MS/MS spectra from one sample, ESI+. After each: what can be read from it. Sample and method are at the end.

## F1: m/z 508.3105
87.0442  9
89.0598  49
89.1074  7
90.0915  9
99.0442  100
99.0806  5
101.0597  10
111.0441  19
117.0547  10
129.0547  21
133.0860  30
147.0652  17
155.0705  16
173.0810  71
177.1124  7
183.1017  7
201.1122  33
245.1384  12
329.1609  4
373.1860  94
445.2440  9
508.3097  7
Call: Ion formula probably C24H46NO10+. The call may need more than this one scan. RT = 7.5 min.
Annotated peaks: 87.0442 C4H7O2+; 89.0598 C4H9O2+; 99.0442 C5H7O2+; 99.0806 C6H11O+; 101.0597 C5H9O2+; 111.0441 C6H7O2+; 117.0547 C5H9O3+; 133.0860 C6H13O3+; 147.0652 C6H11O4+; 155.0705 C8H11O3+; 173.0810 C8H13O4+; 177.1124 C8H17O4+; 183.1017 C10H15O3+; 201.1122 C10H17O4+; 245.1384 C12H21O5+; 445.2440 C22H37O9+; 508.3097 C24H46NO10+ precursor

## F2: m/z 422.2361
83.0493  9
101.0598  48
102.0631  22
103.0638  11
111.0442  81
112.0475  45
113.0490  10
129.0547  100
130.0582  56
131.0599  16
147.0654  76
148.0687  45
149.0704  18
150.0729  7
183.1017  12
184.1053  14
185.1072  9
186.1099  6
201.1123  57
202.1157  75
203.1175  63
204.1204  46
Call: By mass alone: 147.0654 C6H11O4+, 111.0442 C6H7O2+, 101.0598 C5H9O2+, 83.0493 C5H7O+. No confident formula. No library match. RT = 7.5 min

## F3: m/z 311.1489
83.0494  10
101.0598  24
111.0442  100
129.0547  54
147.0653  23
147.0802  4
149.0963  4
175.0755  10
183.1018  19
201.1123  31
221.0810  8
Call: Ion C16H23O6+, likely [M+H]+ of C16H22O6; structure open. A better scan would help confirm this. RT = 7.5 min.
Annotated peaks: 83.0494 C5H7O+; 101.0598 C5H9O2+; 111.0442 C6H7O2+; 147.0653 C6H11O4+; 147.0802 C10H11O+; 149.0963 C10H13O+; 175.0755 C11H11O2+; 183.1018 C10H15O3+; 201.1123 C10H17O4+; 221.0810 C12H13O4+

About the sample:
Source given for the study: environmental samples
MS platform: Q Exactive
Study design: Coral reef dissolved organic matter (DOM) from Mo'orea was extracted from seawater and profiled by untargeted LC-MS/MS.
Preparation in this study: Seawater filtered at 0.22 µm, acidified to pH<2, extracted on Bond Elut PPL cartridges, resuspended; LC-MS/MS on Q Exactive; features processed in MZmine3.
Setting: coral reef, Mo'orea
Method: Q Exactive LC-MS/MS, PPL extract
Material: seawater DOM (PPL extract)
Data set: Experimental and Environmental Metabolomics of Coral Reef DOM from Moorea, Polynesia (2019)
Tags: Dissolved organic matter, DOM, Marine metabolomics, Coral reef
